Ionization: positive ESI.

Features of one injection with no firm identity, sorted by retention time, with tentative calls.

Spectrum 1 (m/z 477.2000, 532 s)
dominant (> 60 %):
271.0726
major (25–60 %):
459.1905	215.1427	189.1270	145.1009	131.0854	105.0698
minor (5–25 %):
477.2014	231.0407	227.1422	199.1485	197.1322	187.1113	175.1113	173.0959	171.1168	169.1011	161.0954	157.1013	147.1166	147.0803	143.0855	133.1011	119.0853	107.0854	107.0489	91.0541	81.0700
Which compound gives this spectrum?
By mass alone: 171.1168 C13H15+, 169.1011 C13H13+, 157.1013 C12H13+, 147.1166 C11H15+, 143.0855 C11H11+, 133.1011 C10H13+, 131.0854 C10H11+, 119.0853 C9H11+, 107.0854 C8H11+, 107.0489 C7H7O+, 105.0698 C8H9+, 91.0541 C7H7+, 81.0700 C6H9+. Formula candidates: C19H33N4O8S+, score 0.13.

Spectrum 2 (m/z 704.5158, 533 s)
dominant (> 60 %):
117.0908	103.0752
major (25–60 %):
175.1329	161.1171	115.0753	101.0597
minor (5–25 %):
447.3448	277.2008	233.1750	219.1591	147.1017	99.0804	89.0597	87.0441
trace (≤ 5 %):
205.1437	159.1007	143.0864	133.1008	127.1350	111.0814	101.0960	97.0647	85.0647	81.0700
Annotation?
C34H74NO13+; most likely C34H70O13 as [M+NH4]+. No structure assigned. (p = 0.73).
Assigned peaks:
87.0441 C4H7O2+
89.0597 C4H9O2+
99.0804 C6H11O+
101.0597 C5H9O2+
101.0960 C6H13O+
103.0752 C5H11O2+
115.0753 C6H11O2+
117.0908 C6H13O2+
147.1017 C7H15O3+
161.1171 C8H17O3+
175.1329 C9H19O3+
219.1591 C11H23O4+
233.1750 C12H25O4+
277.2008 C14H29O5+

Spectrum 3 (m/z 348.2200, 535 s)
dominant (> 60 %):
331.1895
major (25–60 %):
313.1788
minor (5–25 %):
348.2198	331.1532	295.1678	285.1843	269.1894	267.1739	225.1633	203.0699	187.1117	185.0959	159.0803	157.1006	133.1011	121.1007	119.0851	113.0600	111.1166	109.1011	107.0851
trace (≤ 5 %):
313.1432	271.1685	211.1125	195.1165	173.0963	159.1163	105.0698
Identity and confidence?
By mass alone: 157.1006 C12H13+, 133.1011 C10H13+, 121.1007 C9H13+, 119.0851 C9H11+, 113.0600 C6H9O2+, 111.1166 C8H15+, 109.1011 C8H13+, 107.0851 C8H11+.

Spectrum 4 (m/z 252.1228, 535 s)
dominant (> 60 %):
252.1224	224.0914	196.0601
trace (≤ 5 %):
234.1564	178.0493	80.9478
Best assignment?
[M+H]+ of C13H17NO4, probably CCOC(=O)c1cc(C(=O)OCC)c(C)nc1C. Likely class: Pyridines and derivatives. (p = 0.73).
Chance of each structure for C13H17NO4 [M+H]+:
CCOC(=O)c1cc(C(=O)OCC)c(C)nc1C, p=0.73
diethyl 2-ethylpyridine-3,5-dicarboxylate, CCOC(=O)c1cnc(CC)c(C(=O)OCC)c1, p=0.08
not listed, p=0.19
Assigned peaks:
196.0601 C9H10NO4+ (C4H8 lost)
224.0914 C11H14NO4+ (C2H4 lost)
252.1224 C13H18NO4+ precursor

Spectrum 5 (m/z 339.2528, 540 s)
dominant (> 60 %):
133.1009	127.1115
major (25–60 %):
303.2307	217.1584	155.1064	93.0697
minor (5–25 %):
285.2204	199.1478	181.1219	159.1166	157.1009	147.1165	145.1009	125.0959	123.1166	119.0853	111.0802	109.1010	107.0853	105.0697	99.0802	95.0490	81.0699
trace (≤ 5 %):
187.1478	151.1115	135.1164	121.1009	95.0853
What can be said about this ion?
C20H35O4+; most likely C20H34O4 as [M+H]+. No structure assigned. (p = 0.77).
Assigned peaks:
81.0699 C6H9+
93.0697 C7H9+
95.0490 C6H7O+
95.0853 C7H11+
99.0802 C6H11O+
105.0697 C8H9+
107.0853 C8H11+
109.1010 C8H13+
111.0802 C7H11O+
119.0853 C9H11+
123.1166 C9H15+
125.0959 C8H13O+
127.1115 C8H15O+
133.1009 C10H13+
147.1165 C11H15+ (C9H20O4 lost)
151.1115 C10H15O+ (C10H20O3 lost)
155.1064 C9H15O2+ (C11H20O2 lost)
157.1009 C12H13+ (C8H22O4 lost)
159.1166 C12H15+ (C8H20O4 lost)
181.1219 C11H17O2+ (C9H18O2 lost)
285.2204 C20H29O+ (3 H2O lost)
303.2307 C20H31O2+ (2 H2O lost)

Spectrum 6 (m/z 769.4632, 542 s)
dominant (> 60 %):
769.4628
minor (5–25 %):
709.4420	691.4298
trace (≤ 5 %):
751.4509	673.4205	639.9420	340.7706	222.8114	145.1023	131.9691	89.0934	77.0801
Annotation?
Mass differences fit H2O to 751.4509, C2H4O2 to 709.4420.

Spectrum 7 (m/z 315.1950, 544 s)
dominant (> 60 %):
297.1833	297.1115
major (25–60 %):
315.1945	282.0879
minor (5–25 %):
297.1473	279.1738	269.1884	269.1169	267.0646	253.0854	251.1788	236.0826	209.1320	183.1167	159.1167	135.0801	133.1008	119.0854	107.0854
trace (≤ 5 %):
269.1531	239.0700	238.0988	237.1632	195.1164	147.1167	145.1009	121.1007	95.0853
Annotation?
Ion formula C20H27O3+; adduct and structure open. Some main peaks are unassigned, so the spectrum may be mixed.

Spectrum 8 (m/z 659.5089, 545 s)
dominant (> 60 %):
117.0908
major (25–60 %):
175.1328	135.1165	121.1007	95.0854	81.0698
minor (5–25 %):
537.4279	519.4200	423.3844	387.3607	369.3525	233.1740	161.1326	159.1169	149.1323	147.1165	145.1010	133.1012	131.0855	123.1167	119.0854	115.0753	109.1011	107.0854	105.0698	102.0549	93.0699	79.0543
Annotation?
By mass alone: 161.1326 C12H17+, 159.1169 C12H15+, 149.1323 C11H17+, 147.1165 C11H15+, 135.1165 C10H15+, 133.1012 C10H13+, 131.0855 C10H11+, 123.1167 C9H15+, 121.1007 C9H13+, 119.0854 C9H11+, 117.0908 C6H13O2+, 115.0753 C6H11O2+, 109.1011 C8H13+, 107.0854 C8H11+, 105.0698 C8H9+, 102.0549 C4H8NO2+, 95.0854 C7H11+, 93.0699 C7H9+, 81.0698 C6H9+, 79.0543 C6H7+.
